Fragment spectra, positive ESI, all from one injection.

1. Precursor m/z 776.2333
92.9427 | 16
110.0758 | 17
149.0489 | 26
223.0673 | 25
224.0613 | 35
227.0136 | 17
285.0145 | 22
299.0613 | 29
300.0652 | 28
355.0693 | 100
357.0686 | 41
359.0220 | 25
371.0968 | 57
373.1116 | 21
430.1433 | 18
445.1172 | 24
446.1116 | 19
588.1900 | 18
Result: Likely siloxane background ion. A better scan would help confirm this. Confidence 0.93. Retention 10.9 min.

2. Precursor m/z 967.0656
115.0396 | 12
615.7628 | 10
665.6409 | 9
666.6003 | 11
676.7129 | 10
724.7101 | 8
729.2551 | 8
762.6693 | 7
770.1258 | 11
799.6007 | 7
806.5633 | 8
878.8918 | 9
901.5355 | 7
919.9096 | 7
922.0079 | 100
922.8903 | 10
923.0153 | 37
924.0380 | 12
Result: Precursor loses C2H7N to 922.0079. Fragments with one fitting formula: 115.0396 C5H7O3+. Retention 1.6 min.

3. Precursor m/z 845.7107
125.0088 | 9
131.0745 | 9
161.9305 | 9
184.0749 | 100 [C12H10NO+]
233.0428 | 10
255.2030 | 9
281.1324 | 9
307.2141 | 9 [C14H32N2O3P+]
385.2629 | 9
428.3555 | 11
535.8251 | 9
549.1123 | 10
603.4293 | 10
605.5432 | 9
661.6152 | 9 [C43H81O4+ (loss of C5H17N2O3P)]
662.6286 | 10
703.6633 | 10
845.7050 | 10 [precursor]
Result: Probably PC O-40:2, C48H94NO7P, as [M+NH4]+. Confidence 0.75. Retention 8.9 min.

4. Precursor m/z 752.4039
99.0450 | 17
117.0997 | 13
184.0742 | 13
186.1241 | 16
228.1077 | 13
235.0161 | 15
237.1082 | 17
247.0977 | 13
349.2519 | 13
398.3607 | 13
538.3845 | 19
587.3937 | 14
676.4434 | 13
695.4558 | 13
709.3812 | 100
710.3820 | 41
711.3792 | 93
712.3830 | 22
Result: Fragments with one fitting formula: 99.0450 C5H7O2+. Retention 9.9 min.

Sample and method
Species: Mus musculus
MS platform: maXis
Study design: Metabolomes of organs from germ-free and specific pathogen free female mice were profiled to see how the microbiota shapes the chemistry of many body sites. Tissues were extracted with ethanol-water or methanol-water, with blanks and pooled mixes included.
Genotype: germ free
Method: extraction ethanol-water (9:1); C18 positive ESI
Health: healthy
Sex: female
Extract: ethanol-water (9:1)
Data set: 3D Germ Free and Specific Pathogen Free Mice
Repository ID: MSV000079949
